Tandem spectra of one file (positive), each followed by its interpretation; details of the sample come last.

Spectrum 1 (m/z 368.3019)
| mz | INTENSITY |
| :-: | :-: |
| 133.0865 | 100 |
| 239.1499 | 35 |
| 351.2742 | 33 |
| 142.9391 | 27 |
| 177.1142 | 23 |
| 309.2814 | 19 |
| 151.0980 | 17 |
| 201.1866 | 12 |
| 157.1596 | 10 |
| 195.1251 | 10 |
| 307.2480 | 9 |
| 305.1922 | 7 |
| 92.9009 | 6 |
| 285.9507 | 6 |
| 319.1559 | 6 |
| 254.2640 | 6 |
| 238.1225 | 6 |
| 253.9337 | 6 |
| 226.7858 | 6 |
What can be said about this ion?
Ion formula probably C18H42NO6+. This ion alone may not settle the call. RT 4.9 min.
Annotated peaks: 133.0865 C6H13O3+; 151.0980 C6H15O4+; 157.1596 C10H21O+; 201.1866 C12H25O2+; 239.1499 C10H23O6+

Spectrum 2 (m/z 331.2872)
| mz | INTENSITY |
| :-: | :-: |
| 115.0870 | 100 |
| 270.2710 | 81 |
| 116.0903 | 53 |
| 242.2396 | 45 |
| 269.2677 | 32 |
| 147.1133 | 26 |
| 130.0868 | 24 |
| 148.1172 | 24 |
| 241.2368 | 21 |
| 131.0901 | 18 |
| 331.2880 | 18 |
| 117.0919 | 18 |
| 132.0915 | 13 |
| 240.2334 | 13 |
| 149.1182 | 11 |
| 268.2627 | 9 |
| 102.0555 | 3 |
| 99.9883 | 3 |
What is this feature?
By mass alone: 130.0868 C6H12NO2+, 115.0870 C5H11N2O+. RT 6.7 min.

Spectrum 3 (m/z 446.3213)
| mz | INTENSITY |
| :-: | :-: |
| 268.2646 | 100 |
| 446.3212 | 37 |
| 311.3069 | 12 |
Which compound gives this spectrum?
Ranked ion formulas (unconfirmed): C26H44N3OS+, score 0.24. RT 9.6 min.

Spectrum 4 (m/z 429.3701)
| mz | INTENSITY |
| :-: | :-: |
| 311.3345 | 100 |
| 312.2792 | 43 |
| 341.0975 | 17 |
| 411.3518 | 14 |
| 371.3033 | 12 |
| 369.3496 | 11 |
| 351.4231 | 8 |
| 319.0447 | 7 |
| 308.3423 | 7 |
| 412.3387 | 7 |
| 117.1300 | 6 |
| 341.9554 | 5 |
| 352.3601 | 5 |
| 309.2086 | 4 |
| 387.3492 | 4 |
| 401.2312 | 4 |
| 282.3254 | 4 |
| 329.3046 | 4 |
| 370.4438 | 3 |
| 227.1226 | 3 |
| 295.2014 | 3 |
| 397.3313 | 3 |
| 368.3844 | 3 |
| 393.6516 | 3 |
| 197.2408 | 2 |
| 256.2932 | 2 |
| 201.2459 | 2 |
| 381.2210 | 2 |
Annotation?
Ion formula probably C24H49N2O4+. Some main peaks are unassigned, so the spectrum may be mixed. RT 10.8 min.

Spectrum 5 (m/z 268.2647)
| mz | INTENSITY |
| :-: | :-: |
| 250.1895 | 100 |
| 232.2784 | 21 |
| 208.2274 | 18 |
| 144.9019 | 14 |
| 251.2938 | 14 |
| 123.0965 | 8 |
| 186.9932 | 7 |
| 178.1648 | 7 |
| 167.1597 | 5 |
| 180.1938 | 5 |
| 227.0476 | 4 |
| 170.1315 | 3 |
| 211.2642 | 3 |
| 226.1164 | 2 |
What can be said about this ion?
Ion formula probably C17H34NO+. May be an in-source fragment. Some main peaks are unassigned, so the spectrum may be mixed. RT 11.0 min.

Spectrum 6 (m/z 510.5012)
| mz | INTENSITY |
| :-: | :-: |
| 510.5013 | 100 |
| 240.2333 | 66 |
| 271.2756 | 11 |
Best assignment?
Ion formula probably C31H64N3O2+. Likely class: Fatty Acyls. RT 11.4 min.
Annotated peaks: 240.2333 C15H30NO+; 271.2756 C16H35N2O+; 510.5013 precursor
Chance of each structure for C31H63N3O2 [M+H]+: CCCCCCCCCCCC(=O)NCCCN(C)CCCNC(=O)CCCCCCCCCCC (28%); other (72%)

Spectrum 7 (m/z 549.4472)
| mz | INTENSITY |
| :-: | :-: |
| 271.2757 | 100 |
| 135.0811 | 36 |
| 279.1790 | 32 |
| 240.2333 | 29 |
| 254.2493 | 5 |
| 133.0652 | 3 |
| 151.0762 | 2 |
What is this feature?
Ranked ion formulas (unconfirmed): C33H61N2O2S+, score 0.79. Top candidate: [M+H]+ of C33H60N2O2S. Under C33H61N2O2S+: main product ions: 279.1790 C17H27OS+, 271.2757 C16H35N2O+, 254.2493 C16H32NO+, 240.2333 C15H30NO+, 135.0811 C9H11O+. RT 12.0 min.

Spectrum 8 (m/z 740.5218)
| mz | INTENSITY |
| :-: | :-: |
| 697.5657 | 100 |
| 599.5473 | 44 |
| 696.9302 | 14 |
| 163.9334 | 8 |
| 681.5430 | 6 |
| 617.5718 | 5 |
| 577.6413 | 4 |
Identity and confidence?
Composition C39H76NNaO8P+; not identified further. This scan alone may not settle the call. Some main peaks are unassigned, so the spectrum may be mixed. RT 21.1 min.

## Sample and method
Species: Homo sapiens
Instrument: LTQ Orbitrap Velos
Sample metadata: treatment: viral protein S plasmid; time: 48 h; material: cells; strain: HEK293T
Project: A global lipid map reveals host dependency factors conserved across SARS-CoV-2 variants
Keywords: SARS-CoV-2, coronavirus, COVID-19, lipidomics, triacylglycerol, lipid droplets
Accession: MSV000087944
